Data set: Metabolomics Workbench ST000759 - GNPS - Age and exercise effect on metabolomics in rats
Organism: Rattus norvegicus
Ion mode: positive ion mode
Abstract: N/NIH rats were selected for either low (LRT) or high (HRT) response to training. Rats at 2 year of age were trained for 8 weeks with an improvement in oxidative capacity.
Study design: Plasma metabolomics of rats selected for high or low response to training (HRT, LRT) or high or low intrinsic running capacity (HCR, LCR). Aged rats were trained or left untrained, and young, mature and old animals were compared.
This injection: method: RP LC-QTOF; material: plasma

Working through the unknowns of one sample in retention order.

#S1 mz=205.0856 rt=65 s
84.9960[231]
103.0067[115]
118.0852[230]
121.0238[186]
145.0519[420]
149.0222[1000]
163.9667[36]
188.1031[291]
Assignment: Tentatively Monobutyl phthalate, CCCCOC(=O)c1ccccc1C(=O)O (C12H14O4, [M+H-H2O]+).

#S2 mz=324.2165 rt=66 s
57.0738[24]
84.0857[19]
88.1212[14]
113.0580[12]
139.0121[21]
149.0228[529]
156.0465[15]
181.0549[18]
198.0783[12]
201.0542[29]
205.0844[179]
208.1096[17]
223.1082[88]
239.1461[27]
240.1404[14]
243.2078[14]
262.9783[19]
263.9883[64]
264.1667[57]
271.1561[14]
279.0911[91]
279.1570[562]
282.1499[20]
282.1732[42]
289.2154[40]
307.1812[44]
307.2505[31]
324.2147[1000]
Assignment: Tentative composition C18H30NO4+. The call may need more than this one scan.

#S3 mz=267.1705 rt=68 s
80.9800[56]
98.9842[1000] <H4O4P+ loss of C12H24>
146.9199[25]
146.9926[33]
155.0459[214] <C4H12O4P+ loss of C8H16>
182.1008[37]
184.1023[37]
211.1119[306]
225.0986[41]
249.2175[22]
267.1725[542] <C12H28O4P+ precursor>
Assignment: Likely Tributyl phosphate, CCCCOP(=O)(OCCCC)OCCCC (C12H27O4P, [M+H]+). A better scan would help confirm this. Estimated probability 0.71.
Candidates for C12H27O4P [M+H]+, with the chance of each: Tributyl phosphate, CCCCOP(=O)(OCCCC)OCCCC (71%); Triisobutyl phosphate, CC(C)COP(=O)(OCC(C)C)OCC(C)C (5%); none of these (24%)

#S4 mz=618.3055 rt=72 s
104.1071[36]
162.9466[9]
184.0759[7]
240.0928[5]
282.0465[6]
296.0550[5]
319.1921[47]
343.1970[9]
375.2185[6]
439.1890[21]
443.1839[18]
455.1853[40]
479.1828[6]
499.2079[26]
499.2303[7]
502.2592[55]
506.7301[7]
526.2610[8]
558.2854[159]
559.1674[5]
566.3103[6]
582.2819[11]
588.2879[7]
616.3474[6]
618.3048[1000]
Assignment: Losses from the precursor: C2H4O2 to 558.2854. Small ions: 104.1071 C5H14NO+. Possible markers: 104.1071 (choline). No formula scored well. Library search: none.

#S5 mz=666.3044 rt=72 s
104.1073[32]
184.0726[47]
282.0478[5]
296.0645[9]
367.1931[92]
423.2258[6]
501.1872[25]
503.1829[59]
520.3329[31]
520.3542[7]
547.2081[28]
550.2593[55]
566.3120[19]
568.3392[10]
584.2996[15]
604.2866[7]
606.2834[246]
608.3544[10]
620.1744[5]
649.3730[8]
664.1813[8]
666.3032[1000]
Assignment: Losses from the precursor: C2H4O2 to 606.2834. Small ions: 104.1073 C5H14NO+. No formula scored well. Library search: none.

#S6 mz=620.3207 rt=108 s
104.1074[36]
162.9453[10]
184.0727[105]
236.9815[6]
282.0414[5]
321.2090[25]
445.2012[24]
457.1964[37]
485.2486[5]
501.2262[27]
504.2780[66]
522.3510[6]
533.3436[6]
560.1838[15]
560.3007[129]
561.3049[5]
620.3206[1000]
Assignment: Losses from the precursor: C2H4O2 to 560.3007. Small ions: 104.1074 C5H14NO+. Possible markers: 104.1074 (choline). No formula scored well. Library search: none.

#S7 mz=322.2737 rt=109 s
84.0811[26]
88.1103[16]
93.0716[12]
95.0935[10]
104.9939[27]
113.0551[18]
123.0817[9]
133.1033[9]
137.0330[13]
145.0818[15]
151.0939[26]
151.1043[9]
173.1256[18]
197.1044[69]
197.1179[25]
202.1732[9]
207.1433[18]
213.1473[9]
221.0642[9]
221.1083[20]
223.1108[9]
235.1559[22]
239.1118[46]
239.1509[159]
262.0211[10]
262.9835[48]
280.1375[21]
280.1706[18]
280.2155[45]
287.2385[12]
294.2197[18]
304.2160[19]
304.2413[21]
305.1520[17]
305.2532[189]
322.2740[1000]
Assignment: Tentative composition C20H36NO2+.

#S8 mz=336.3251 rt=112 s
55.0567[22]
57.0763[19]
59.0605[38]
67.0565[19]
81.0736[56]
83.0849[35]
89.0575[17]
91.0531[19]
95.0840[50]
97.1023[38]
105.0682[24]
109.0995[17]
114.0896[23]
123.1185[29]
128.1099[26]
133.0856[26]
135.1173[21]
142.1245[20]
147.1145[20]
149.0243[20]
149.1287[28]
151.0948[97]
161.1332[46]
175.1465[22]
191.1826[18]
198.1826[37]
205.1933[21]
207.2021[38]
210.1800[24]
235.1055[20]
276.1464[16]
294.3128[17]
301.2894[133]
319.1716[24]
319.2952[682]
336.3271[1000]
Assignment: Tentative composition C22H42NO+.

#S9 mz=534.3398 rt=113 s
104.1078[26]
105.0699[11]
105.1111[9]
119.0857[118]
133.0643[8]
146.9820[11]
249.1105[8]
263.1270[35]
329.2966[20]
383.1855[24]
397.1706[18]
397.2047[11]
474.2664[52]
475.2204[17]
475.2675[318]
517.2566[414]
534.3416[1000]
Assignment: Losses from the precursor: C3H9N to 475.2675. Small ions: 119.0857 C9H11+, 104.1078 C5H14NO+. No formula scored well. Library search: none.

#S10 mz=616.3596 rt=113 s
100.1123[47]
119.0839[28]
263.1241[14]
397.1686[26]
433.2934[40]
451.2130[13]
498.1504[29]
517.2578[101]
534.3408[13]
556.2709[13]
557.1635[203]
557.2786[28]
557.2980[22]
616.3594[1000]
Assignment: Tentative composition C29H56NNaO9P+. This ion alone may not settle the call.

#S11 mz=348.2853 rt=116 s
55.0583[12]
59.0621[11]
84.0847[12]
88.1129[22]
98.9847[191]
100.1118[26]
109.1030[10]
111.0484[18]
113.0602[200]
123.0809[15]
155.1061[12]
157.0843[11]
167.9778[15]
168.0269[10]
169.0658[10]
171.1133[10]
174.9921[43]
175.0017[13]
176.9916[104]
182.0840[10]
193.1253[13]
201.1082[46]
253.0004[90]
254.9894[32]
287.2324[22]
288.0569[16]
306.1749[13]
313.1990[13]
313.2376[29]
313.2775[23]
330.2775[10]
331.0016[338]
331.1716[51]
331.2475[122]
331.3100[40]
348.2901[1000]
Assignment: Small ions: 113.0602 C6H9O2+, 100.1118 C6H14N+, 88.1129 C5H14N+. No formula scored well. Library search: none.

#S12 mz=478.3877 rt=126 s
88.1129[1000] <C5H14N+>
461.2849[26]
478.3876[967] <C29H52NO4+ precursor>
Assignment: Tentative composition C29H52NO4+. Class: Steroids and steroid derivatives. Estimated probability 0.77.

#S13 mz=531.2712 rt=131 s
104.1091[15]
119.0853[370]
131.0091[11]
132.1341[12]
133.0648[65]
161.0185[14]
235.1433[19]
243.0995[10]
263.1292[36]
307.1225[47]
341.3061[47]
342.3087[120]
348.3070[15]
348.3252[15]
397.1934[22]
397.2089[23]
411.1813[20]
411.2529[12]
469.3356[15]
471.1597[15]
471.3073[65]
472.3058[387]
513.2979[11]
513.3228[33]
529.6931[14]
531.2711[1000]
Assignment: Tentative composition C33H39O6+. This ion alone may not settle the call.

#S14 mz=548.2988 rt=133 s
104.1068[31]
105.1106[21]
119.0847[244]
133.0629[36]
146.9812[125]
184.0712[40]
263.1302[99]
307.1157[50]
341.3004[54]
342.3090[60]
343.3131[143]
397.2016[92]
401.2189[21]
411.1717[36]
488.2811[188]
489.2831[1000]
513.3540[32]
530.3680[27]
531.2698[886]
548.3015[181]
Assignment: Tentative composition C33H42NO6+. A better scan would help confirm this.

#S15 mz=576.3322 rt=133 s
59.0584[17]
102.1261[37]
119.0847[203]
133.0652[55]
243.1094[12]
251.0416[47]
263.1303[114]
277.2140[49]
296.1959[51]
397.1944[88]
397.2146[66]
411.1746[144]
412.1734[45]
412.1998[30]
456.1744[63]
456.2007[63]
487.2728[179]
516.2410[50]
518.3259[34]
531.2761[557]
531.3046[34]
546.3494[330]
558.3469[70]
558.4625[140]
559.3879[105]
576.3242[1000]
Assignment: Losses from the precursor: C2H7N to 531.2761. Small ions: 119.0847 C9H11+. No formula scored well. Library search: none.

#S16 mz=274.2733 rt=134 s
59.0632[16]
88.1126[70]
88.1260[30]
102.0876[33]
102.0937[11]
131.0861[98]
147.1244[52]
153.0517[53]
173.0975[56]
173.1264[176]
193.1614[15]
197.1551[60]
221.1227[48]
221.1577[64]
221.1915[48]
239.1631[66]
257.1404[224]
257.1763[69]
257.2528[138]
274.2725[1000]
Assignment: Tentative composition C16H36NO2+.
